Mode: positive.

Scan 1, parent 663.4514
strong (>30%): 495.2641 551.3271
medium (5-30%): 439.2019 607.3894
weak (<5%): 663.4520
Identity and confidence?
[M+H]+ of C42H63O4P, probably Tris(2,4-di-tert-butylphenyl)phosphate, CC(C)(C)c1ccc(OP(=O)(Oc2ccc(C(C)(C)C)cc2C(C)(C)C)Oc2ccc(C(C)(C)C)cc2C(C)(C)C)c(C(C)(C)C)c1. Likely class: Organic phosphoric acids and derivatives. Estimated probability 0.80. RT 84.0 min.
Peaks: 439.2019 C26H32O4P+ | 495.2641 C30H40O4P+ | 551.3271 C34H48O4P+ | 607.3894 C38H56O4P+ | 663.4520 precursor
Structure candidates for C42H63O4P [M+H]+, most likely first: 0.80 Tris(2,4-di-tert-butylphenyl)phosphate, CC(C)(C)c1ccc(OP(=O)(Oc2ccc(C(C)(C)C)cc2C(C)(C)C)Oc2ccc(C(C)(C)C)cc2C(C)(C)C)c(C(C)(C)C)c1 | 0.04 tris(3,5-ditert-butylphenyl) phosphate, CC(C)(C)c1cc(OP(=O)(Oc2cc(C(C)(C)C)cc(C(C)(C)C)c2)Oc2cc(C(C)(C)C)cc(C(C)(C)C)c2)cc(C(C)(C)C)c1 | 0.16 something else

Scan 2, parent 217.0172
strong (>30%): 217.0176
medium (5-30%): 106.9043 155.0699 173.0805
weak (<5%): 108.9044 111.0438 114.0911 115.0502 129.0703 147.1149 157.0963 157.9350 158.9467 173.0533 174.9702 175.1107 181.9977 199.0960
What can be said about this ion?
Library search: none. No formula scored well. Mass differences fit C3H6 to 174.9702. Small ions: 111.0438 C6H7O2+. RT 84.3 min.

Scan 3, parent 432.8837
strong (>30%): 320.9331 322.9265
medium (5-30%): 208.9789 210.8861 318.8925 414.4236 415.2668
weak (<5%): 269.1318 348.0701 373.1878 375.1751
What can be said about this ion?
Reads as inorganic or metal-containing ion. Estimated probability 0.80. RT 83.9 min.

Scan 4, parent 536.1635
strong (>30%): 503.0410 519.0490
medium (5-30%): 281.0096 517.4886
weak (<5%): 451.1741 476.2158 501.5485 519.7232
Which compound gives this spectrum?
Reads as siloxane background ion. A better scan would help confirm this. Estimated probability 0.93. RT 84.4 min.

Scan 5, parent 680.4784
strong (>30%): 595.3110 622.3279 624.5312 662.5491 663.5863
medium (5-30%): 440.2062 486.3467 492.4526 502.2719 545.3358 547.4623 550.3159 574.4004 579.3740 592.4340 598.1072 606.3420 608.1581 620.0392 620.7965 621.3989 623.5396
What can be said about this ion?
Ion formula probably C42H67NO4P+. This ion alone may not settle the call. RT 83.6 min.

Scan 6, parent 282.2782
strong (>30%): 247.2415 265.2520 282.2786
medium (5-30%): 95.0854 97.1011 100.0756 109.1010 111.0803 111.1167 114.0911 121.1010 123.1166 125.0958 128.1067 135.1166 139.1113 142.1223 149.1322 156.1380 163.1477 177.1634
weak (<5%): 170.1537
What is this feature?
A weak lead: FA 18:1 amide, C18H35NO, [M+H]+. Estimated probability 0.53. RT 84.1 min.
Peaks: 95.0854 C7H11+ | 97.1011 C7H13+ | 100.0756 C5H10NO+ | 109.1010 C8H13+ | 111.0803 C7H11O+ | 111.1167 C8H15+ | 114.0911 C6H12NO+ | 121.1010 C9H13+ | 123.1166 C9H15+ | 125.0958 C8H13O+ | 128.1067 C7H14NO+ | 135.1166 C10H15+ | 139.1113 C9H15O+ | 142.1223 C8H16NO+ | 149.1322 C11H17+ | 156.1380 C9H18NO+ | 170.1537 C10H20NO+ | 247.2415 C18H31+ | 265.2520 C18H33O+ | 282.2786 precursor

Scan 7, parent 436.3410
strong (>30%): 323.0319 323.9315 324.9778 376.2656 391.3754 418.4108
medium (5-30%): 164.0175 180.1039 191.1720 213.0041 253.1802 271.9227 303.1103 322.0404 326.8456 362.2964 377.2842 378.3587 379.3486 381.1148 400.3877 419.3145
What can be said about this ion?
Ion formula probably C26H46NO4+. Some main peaks are unassigned, so the spectrum may be mixed. RT 84.0 min.

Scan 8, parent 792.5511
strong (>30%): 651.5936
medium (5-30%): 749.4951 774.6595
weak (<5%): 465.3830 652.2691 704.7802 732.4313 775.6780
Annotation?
Ion formula probably C45H79NO8P+. Estimated probability 0.56. RT 84.2 min.

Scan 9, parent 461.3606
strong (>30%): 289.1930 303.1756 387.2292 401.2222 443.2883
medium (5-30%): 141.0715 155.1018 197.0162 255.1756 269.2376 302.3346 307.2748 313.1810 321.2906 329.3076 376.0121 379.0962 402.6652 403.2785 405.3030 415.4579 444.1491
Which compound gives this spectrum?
Ion formula probably C29H49O4+. A better scan would help confirm this. RT 84.2 min.

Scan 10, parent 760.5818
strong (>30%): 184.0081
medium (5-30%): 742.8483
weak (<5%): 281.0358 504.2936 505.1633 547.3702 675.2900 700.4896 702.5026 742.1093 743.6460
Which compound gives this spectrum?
Ion formula probably C42H83NO8P+. This ion alone may not settle the call. RT 83.7 min.

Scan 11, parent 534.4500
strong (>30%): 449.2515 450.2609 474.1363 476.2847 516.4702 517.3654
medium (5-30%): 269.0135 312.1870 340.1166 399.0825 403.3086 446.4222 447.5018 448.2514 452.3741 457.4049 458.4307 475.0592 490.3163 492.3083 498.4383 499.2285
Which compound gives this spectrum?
Ion formula probably C33H60NO4+. Some main peaks are unassigned, so the spectrum may be mixed. RT 83.9 min.

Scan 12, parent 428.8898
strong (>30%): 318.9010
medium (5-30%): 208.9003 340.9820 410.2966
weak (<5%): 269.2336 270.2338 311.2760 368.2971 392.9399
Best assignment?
Reads as inorganic or metal-containing ion. Estimated probability 0.80. RT 84.1 min.

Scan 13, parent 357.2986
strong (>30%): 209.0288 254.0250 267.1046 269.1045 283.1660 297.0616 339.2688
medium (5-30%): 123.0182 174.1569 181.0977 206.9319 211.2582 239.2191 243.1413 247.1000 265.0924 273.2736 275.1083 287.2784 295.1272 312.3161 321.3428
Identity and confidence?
Ion formula probably C21H41O4+. A better scan would help confirm this. RT 84.1 min.

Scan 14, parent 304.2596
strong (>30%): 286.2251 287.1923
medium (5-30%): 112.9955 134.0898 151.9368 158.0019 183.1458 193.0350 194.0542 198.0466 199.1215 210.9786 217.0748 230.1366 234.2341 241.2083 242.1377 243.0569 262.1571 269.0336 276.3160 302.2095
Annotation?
Ion formula C18H35NNaO+; adduct and structure open. This ion alone may not settle the call. RT 84.3 min.

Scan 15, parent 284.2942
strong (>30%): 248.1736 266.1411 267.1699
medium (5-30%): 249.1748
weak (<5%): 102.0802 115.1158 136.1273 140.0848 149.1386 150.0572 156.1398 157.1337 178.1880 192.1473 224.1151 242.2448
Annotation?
Ion formula probably C18H38NO+. RT 83.6 min.

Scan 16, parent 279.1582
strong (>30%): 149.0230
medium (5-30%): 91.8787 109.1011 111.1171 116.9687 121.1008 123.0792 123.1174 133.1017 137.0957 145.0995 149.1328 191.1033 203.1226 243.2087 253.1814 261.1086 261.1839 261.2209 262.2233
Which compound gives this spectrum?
Likely formula C16H22O4 ([M+H]+, ion C16H23O4+). Likely class: Benzene and substituted derivatives. Estimated probability 0.84. RT 83.9 min.
Peaks: 109.1011 C8H13+ | 111.1171 C8H15+ | 121.1008 C9H13+ | 123.1174 C9H15+ | 133.1017 C10H13+ | 137.0957 C9H13O+ | 149.0230 C8H5O3+ | 149.1328 C11H17+
Structure candidates for C16H22O4 [M+H]+, most likely first: 0.09 Dibutyl phthalate, CCCCOC(=O)c1ccccc1C(=O)OCCCC | 0.04 Diisobutyl phthalate, CC(C)COC(=O)c1ccccc1C(=O)OCC(C)C | 0.87 something else

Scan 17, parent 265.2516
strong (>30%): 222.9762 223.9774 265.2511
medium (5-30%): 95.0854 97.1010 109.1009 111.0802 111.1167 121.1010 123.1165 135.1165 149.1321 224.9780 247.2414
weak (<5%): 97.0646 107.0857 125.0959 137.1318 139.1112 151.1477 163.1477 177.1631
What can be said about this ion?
Ion formula C18H33O+; adduct and structure open. Estimated probability 1.00. RT 83.9 min.
Peaks: 95.0854 C7H11+ | 97.0646 C6H9O+ | 97.1010 C7H13+ | 107.0857 C8H11+ | 109.1009 C8H13+ | 111.0802 C7H11O+ | 111.1167 C8H15+ | 121.1010 C9H13+ | 123.1165 C9H15+ | 125.0959 C8H13O+ | 135.1165 C10H15+ | 137.1318 C10H17+ | 139.1112 C9H15O+ | 149.1321 C11H17+ | 151.1477 C11H19+ | 163.1477 C12H19+ | 177.1631 C13H21+ | 247.2414 C18H31+ | 265.2511 precursor

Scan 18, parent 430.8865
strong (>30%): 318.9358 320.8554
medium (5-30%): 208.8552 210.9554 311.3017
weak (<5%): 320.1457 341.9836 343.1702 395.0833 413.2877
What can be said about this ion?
Reads as inorganic or metal-containing ion. A better scan would help confirm this. Estimated probability 0.78. RT 84.3 min.

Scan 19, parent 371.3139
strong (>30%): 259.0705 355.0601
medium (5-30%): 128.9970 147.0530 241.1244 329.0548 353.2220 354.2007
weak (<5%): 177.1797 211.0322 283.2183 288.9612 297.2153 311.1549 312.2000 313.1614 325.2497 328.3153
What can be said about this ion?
Ion formula C22H43O4+; adduct and structure open. A better scan would help confirm this. Some main peaks are unassigned, so the spectrum may be mixed. RT 84.4 min.

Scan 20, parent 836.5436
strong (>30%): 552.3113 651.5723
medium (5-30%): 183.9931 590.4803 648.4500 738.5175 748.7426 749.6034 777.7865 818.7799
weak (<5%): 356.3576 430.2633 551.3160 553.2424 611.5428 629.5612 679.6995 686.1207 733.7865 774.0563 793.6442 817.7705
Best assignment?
Ion formula probably C46H79NO10P+. A better scan would help confirm this. Estimated probability 0.72. RT 83.6 min.
Peaks: 651.5723 C44H75O3+

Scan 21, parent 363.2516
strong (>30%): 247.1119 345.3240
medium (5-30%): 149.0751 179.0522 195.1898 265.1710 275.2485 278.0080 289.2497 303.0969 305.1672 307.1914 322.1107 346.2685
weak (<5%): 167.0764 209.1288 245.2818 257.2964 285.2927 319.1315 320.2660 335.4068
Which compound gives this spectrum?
Ion formula probably C22H35O4+. A better scan would help confirm this. Some main peaks are unassigned, so the spectrum may be mixed. RT 83.7 min.

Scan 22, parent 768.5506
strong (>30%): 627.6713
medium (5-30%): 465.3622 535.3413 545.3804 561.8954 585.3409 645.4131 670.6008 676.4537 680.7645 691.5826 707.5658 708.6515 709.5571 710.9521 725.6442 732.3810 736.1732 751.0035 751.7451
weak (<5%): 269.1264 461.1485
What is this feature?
Ion formula probably C43H79NO8P+. RT 83.5 min.

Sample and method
Source: Mus musculus
Acquired on: LTQ Orbitrap Velos
Extract: MPLEx chloroform/methanol, lipid phase
Treatment: mock (PBS)
Method: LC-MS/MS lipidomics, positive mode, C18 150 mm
Strain: C57BL/6J
Time: 6 days
Material: brain cortex
Data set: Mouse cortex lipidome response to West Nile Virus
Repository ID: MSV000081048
